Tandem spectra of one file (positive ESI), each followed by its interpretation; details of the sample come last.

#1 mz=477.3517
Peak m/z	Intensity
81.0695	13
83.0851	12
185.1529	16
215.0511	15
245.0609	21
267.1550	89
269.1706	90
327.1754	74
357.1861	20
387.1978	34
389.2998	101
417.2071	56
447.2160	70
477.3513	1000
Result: Low-mass fragments fit 83.0851 C6H11+, 81.0695 C6H9+. Retention 697 s.

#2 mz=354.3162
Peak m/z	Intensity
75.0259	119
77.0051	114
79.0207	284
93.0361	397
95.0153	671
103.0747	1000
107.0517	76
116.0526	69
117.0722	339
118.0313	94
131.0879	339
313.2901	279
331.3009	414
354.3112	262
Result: Low-mass fragments fit 103.0747 C5H11O2+. Retention 698 s.

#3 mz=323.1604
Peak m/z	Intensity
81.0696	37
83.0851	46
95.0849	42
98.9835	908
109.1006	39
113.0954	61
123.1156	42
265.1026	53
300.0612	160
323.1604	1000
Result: Low-mass fragments fit 113.0954 C7H13O+, 83.0851 C6H11+. Retention 698 s.

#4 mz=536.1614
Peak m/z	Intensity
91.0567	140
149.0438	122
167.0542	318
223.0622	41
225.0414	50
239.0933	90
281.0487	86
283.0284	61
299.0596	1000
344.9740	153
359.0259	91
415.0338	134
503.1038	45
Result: Reads as siloxane background ion. Retention 699 s.

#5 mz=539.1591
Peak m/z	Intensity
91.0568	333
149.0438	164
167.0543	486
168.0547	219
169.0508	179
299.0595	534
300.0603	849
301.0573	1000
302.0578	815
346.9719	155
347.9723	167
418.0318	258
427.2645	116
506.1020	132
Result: Low-mass fragments fit 149.0438 C5H9O5+. Retention 700 s.

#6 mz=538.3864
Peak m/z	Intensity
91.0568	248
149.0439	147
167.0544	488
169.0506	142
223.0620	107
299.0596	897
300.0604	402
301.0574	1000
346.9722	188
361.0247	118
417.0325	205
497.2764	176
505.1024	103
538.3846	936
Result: Low-mass fragments fit 149.0439 C5H9O5+. Retention 703 s.

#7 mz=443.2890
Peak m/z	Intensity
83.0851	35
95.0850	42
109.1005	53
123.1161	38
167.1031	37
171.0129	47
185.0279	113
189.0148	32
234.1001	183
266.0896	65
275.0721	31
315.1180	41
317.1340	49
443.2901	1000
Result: Low-mass fragments fit 123.1161 C9H15+, 109.1005 C8H13+, 95.0850 C7H11+, 83.0851 C6H11+. Retention 703 s.

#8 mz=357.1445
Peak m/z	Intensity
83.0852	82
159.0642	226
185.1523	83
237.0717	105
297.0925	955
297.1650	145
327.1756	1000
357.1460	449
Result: Low-mass fragments fit 159.0642 C7H11O4+, 83.0852 C6H11+. Retention 704 s.

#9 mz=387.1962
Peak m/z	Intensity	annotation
83.0850	72	C6H11+
95.0850	25	C7H11+
123.1159	59	C9H15+
155.1415	28	C10H19O+
162.9758	31
185.1526	84	C11H21O2+
215.0509	35	C7H12NaO6+
297.1647	59	C14H26NaO5+
327.1755	576	C15H28NaO6+
346.1303	33
357.1860	223	C16H30NaO7+
387.1969	1000	C17H32NaO8+ (precursor)
Result: Tentative composition C17H32NaO8+. Retention 706 s.

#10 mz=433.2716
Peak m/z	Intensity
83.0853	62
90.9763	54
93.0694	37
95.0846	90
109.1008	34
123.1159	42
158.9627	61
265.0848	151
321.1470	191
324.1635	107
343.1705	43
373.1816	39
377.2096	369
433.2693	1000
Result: Neutral losses: C4H8 to 377.2096. Low-mass fragments fit 123.1159 C9H15+, 109.1008 C8H13+, 95.0846 C7H11+, 93.0694 C7H9+, 83.0853 C6H11+. Ranked ion formulas (unconfirmed): C29H37O3+ (score 0.25, explains 55%). Retention 708 s.

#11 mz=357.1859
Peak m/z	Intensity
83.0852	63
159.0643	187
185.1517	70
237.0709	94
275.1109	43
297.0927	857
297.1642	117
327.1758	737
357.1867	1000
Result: Neutral losses: CH2O to 327.1758, C2H4O2 to 297.1642. Low-mass fragments fit 159.0643 C7H11O4+, 83.0852 C6H11+. Retention 709 s.

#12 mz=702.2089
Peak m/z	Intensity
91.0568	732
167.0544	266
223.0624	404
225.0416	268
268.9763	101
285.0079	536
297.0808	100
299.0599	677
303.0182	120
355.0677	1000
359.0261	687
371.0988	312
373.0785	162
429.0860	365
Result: Reads as siloxane background ion. Retention 710 s.

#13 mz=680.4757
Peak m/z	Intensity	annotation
327.0758	129	C18H16O4P+
383.1383	291	C22H24O4P+
439.2005	543	C26H32O4P+
495.2628	1000	C30H40O4P+
551.3248	517	C34H48O4P+
607.3873	471	C38H56O4P+
663.4495	293	C42H64O4P+
Result: Likely Tris(2,4-di-tert-butylphenyl)phosphate, CC(C)(C)c1ccc(OP(=O)(Oc2ccc(C(C)(C)C)cc2C(C)(C)C)Oc2ccc(C(C)(C)C)cc2C(C)(C)C)c(C(C)(C)C)c1 (C42H63O4P, [M+NH4]+). Class: Organic phosphoric acids and derivatives. Retention 711 s.
Structure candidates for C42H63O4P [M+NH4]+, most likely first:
Tris(2,4-di-tert-butylphenyl)phosphate, CC(C)(C)c1ccc(OP(=O)(Oc2ccc(C(C)(C)C)cc2C(C)(C)C)Oc2ccc(C(C)(C)C)cc2C(C)(C)C)c(C(C)(C)C)c1 84%
not listed 16%

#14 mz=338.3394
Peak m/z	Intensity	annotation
81.0695	334	C6H9+
83.0851	575	C6H11+
95.0849	372	C7H11+
97.1006	594	C7H13+
100.0750	182	C5H10NO+
109.1005	275	C8H13+
111.1161	278	C8H15+
114.0906	220	C6H12NO+
121.1004	255	C9H13+
135.1159	308	C10H15+
149.1315	220	C11H17+
303.3026	333	C22H39+
321.3132	414	C22H41O+
338.3396	1000	C22H44NO+ (precursor)
Result: Ion C22H44NO+, likely [M+H]+ of C22H43NO; structure open. Class: Fatty Acyls. Retention 713 s.

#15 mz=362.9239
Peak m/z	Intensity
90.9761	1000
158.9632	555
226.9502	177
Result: Reads as inorganic or metal-containing ion. Retention 713 s.

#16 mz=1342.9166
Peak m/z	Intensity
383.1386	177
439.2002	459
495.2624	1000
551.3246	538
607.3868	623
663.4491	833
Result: Ion formula C84H130NO8P2+; adduct and structure open. This ion alone may not settle the call. Some main peaks are unassigned, so the spectrum may be mixed. Retention 716 s.

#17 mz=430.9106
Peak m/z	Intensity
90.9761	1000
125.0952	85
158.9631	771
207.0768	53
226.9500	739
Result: Likely salt cluster ion: C6H6O12Na7+. Retention 719 s.

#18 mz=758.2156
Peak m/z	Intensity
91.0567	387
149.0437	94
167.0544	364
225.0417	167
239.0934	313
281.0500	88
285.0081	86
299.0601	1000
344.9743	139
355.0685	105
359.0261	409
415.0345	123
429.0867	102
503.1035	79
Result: Reads as siloxane background ion. Retention 719 s.

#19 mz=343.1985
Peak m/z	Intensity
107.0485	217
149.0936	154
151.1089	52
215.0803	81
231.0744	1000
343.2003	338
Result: Low-mass fragments fit 107.0485 C7H7O+. Ranked ion formulas (unconfirmed): C20H27N2O3+ (score 0.38, explains 64%). Retention 722 s.

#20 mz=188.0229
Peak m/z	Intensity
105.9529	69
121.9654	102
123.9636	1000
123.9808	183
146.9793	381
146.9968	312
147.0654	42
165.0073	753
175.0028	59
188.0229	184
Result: Likely iron adduct ion: FeC5H12N2O2+. Retention 724 s.

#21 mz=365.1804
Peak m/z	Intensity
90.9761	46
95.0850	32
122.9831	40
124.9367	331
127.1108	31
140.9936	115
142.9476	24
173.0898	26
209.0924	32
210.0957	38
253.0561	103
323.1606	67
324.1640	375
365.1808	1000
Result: Low-mass fragments fit 127.1108 C8H15O+, 95.0850 C7H11+. Retention 726 s.

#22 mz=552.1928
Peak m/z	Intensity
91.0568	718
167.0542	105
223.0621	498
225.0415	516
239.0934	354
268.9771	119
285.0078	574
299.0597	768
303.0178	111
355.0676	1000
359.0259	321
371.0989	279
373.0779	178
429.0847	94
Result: Reads as siloxane background ion. Retention 727 s.

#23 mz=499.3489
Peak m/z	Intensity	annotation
90.9760	423
144.9653	89	C2H3NaO4P+
158.9630	326
162.9756	589	C2H5NaO5P+
226.9500	459
275.1002	1000	C10H21NaO5P+
387.2245	473	C18H37NaO5P+
481.2451	344
499.3474	660	C26H53NaO5P+ (precursor)
Result: Ion C26H53NaO5P+, likely [M+Na]+ of C26H53O5P; structure open. Retention 728 s.
Structure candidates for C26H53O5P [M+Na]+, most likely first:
2-ethylhexyl 2-[bis(2-ethylhexoxy)phosphoryl]acetate, CCCCC(CC)COC(=O)CP(=O)(OCC(CC)CCCC)OCC(CC)CCCC 17%
not listed 83%

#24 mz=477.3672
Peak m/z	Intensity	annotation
122.9834	227	C2H4O4P+
140.9938	1000	C2H6O5P+
327.1750	47
Result: Tentative composition C26H54O5P+. Retention 729 s.
Structure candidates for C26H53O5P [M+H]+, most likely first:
2-didodecoxyphosphorylacetic acid, CCCCCCCCCCCCOP(=O)(CC(=O)O)OCCCCCCCCCCCC 10%
2-ethylhexyl 2-[bis(2-ethylhexoxy)phosphoryl]acetate, CCCCC(CC)COC(=O)CP(=O)(OCC(CC)CCCC)OCC(CC)CCCC 7%
not listed 83%

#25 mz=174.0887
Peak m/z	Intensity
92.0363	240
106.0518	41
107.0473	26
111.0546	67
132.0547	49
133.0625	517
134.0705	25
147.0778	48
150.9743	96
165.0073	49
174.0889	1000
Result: Low-mass fragments fit 132.0547 C7H6N3+. Retention 730 s.

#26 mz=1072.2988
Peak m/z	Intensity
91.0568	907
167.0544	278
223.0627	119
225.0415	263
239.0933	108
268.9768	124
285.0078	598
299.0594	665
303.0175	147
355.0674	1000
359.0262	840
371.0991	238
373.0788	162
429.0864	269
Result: Reads as siloxane background ion. Retention 730 s.

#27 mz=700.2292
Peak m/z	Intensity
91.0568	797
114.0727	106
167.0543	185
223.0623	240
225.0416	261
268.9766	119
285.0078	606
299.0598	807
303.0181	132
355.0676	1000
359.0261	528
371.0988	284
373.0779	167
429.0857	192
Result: Reads as siloxane background ion. Retention 732 s.

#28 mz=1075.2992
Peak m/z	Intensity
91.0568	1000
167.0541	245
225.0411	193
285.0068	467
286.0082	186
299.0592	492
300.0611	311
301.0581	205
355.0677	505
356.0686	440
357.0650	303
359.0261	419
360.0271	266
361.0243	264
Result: Reads as siloxane background ion. Retention 733 s.

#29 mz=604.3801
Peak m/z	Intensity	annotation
87.0435	343	C4H7O2+
121.0640	158	C8H9O+
163.0743	117	C10H11O2+
177.1262	1000	C12H17O+ (*Cc1cc(C)c(O)c(C(C)(C)C)c1)
207.1003	598	C12H15O3+
219.1364	72	C14H19O2+ (*C(=O)CCc1cc(C)c(O)c(C(C)(C)C)c1)
263.1625	615	C16H23O3+ (*CCOC(=O)CCc1cc(C)c(O)c(C(C)(C)C)c1)
Result: Likely Cc1cc(CCC(=O)OCCOCCOCCOC(=O)CCc2cc(C)c(O)c(C(C)(C)C)c2)cc(C(C)(C)C)c1O (C34H50O8, [M+NH4]+). Class: Benzene and substituted derivatives. Retention 738 s.
Structure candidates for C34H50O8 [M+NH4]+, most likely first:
Cc1cc(CCC(=O)OCCOCCOCCOC(=O)CCc2cc(C)c(O)c(C(C)(C)C)c2)cc(C(C)(C)C)c1O 85%
not listed 15%

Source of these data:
Source given for the study: environmental samples
MS platform: Q Exactive
Study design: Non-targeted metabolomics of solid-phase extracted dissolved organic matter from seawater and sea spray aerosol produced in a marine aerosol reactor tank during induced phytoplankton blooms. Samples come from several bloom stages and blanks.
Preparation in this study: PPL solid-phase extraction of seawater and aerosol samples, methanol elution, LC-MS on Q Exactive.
Sample metadata: extract: PPL solid-phase extraction, methanol elution; time: bloom 2B
Dataset: IIN - MART2018 Sea Spray Aerosol
Keywords: Aerosol, DOM, Sea Spray Aerosol, Non-targted metabolomics
